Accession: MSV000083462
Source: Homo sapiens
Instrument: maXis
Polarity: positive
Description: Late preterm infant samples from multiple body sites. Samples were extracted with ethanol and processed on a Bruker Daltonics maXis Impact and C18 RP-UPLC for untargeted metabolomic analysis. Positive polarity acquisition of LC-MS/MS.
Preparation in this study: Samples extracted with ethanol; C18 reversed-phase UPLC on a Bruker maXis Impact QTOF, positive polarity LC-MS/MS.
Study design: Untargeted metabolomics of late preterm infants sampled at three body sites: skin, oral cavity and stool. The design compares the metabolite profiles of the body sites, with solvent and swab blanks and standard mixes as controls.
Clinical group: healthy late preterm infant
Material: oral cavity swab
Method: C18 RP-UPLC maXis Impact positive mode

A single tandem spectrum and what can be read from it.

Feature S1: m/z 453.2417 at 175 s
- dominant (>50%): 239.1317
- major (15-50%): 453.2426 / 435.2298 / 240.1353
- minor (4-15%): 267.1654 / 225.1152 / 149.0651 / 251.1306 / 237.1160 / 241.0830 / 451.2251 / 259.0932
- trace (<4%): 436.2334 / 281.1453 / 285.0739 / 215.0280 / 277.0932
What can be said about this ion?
Tentative composition C19H37N2O10+. This ion alone may not settle the call.
Fragment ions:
241.0830 C10H13N2O5+
435.2298 C19H35N2O9+ (loss of H2O)
453.2426 C19H37N2O10+ precursor
